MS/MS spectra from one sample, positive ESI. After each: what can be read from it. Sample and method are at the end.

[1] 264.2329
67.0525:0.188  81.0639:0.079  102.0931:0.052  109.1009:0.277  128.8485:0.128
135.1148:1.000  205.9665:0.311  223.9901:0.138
Ion formula C17H30NO+; adduct and structure open. This scan alone may not settle the call. Confidence 0.96. It comes off at 1302 s.
Peak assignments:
  67.0525 C5H7+
  109.1009 C8H13+
  135.1148 C10H15+

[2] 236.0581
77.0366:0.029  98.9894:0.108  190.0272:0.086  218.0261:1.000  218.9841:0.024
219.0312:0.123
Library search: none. Ranked ion formulas (unconfirmed): C8H14NO5S+ 0.64; C11H11ClN3O+ 0.31. The first would be C8H13NO5S as [M+H]+. It comes off at 1283 s.

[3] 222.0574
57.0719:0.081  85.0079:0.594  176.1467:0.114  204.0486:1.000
Likely formula C11H11NO2S ([M+H]+, ion C11H12NO2S+). This scan alone may not settle the call. Confidence 0.73. It comes off at 1221 s.
Peak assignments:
  204.0486 C11H10NOS+ (loss of H2O)

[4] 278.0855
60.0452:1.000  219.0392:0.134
[M+H]+ of C13H13N3O2S; best candidate, uncertain: Collismycin A, COc1cc(-c2ccccn2)nc(C=NO)c1SC. What was isolated is the M+2 isotope of that ion. Confidence 0.54. It comes off at 1247 s.

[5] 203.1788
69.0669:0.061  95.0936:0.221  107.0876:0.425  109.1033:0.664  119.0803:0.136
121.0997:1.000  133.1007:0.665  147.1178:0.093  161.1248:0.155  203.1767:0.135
Ion formula C15H23+; adduct and structure open. This scan alone may not settle the call. Confidence 0.96. It comes off at 1254 s.
Peak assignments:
  121.0997 C9H13+ (loss of C6H10)
  133.1007 C10H13+ (loss of C5H10)
  147.1178 C11H15+ (loss of C4H8)
  203.1767 precursor

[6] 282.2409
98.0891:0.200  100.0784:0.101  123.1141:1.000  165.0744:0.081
Best ion formula, uncertain: C17H32NO2+. This scan alone may not settle the call. Some main peaks are unassigned, so the spectrum may be mixed. It comes off at 1300 s.

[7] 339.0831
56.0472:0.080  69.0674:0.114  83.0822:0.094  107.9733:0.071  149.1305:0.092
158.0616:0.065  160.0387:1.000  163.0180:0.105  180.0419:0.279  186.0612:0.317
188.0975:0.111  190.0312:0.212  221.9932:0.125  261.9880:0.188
Likely formula C15H18N2O3S2 ([M+H]+, ion C15H19N2O3S2+). Confidence 0.76. It comes off at 1268 s.
Peak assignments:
  107.9733 CH2NO3S+
  149.1305 C11H17+
  160.0387 C9H6NO2+
  190.0312 C10H8NOS+
Candidates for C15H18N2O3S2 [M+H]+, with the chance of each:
  Pyochelin Methyl Ester, COC(=O)C1CSC(C2CSC(c3ccccc3O)=N2)N1C 0.43
  Thiazostatin B, CN1C(C2CSC(c3ccccc3O)=N2)SCC1(C)C(=O)O 0.27
  CCN1C(C(=O)O)CSC1C1CSC(c2ccccc2O)=N1 0.04
  other 0.26

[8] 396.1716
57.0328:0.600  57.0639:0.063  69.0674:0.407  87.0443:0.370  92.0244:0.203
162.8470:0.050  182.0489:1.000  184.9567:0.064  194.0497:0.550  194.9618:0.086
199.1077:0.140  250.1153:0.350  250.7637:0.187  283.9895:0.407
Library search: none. No confident formula. Neutral losses: C6H10O4 to 250.1153. By mass alone: 87.0443 C4H7O2+, 57.0328 C3H5O+. It comes off at 1300 s.

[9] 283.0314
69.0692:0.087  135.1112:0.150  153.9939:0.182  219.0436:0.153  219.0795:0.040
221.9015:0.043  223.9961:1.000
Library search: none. Ranked ion formulas (unconfirmed): C12H9ClFN2O3+ 0.21; C10H11N4O2S2+ 0.15. By mass alone: 69.0692 C5H9+. It comes off at 1275 s.

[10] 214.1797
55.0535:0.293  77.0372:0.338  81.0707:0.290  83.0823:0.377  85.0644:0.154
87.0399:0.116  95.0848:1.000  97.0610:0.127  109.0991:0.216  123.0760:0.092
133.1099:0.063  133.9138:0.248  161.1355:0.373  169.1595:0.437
Best ion formula, uncertain: C12H24NO2+. Confidence 0.78. It comes off at 1153 s.
Peak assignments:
  55.0535 C4H7+
  77.0372 C6H5+
  81.0707 C6H9+
  85.0644 C5H9O+
  95.0848 C7H11+
  109.0991 C8H13+
  169.1595 C11H21O+ (loss of CH3NO)

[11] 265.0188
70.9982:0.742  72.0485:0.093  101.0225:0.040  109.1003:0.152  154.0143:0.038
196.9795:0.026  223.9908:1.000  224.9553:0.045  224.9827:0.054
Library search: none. Ranked ion formulas (unconfirmed): C5H11N2NaO7P+ 0.12. It comes off at 1309 s.

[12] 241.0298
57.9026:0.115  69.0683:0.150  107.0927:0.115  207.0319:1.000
Ion formula C12H10NaO2S+; adduct and structure open. Another ion of the same compound would help confirm this. Some main peaks are unassigned, so the spectrum may be mixed. It comes off at 1270 s.

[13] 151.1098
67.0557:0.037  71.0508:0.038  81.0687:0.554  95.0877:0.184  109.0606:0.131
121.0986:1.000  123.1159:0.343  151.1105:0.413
Best ion formula, uncertain: C8H16NaO+. Confidence 0.66. It comes off at 1200 s.
Peak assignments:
  109.0606 C5H10NaO+ (loss of C3H6)
  151.1105 precursor
Candidates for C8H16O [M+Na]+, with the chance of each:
  2,5-diethyloxolane, CCC1CCC(CC)O1 0.18
  other 0.82

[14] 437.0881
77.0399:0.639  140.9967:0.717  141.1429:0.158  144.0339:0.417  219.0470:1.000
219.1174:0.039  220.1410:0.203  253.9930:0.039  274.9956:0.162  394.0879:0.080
[2M+H]+ of C12H10O2S; best candidate, uncertain: Diphenylsulfone, O=S(=O)(c1ccccc1)c1ccccc1. Another ion of the same compound would help confirm this. Confidence 0.70. It comes off at 1247 s.
Peak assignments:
  219.0470 C12H11O2S+

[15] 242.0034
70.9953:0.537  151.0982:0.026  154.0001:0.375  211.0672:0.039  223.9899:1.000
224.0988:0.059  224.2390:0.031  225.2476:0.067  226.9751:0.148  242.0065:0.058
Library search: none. Ranked ion formulas (unconfirmed): C9H9NO3PS+ 0.38. It comes off at 1291 s.

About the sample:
Sample origin: Streptomyces sp.
Acquired on: 6530A Q-TOF LC/MS
Study design: Extracts of environmental Streptomyces and Nocardia actinobacterial isolates from Mexico were profiled by LC-MS/MS for natural products discovery. The design is a survey of isolates without treatment groups.
Preparation in this study: Bacterial extracts at 300 ng/uL, 2 uL injection, reverse phase C18 LC, positive electrospray ionization on an Agilent 6530A Q-TOF.
Sample metadata: latitude and longitude as deposited: 18.06 N, 89.48 W; strain: KL109B
Title: Mexican Actinobacterial Isolates
MassIVE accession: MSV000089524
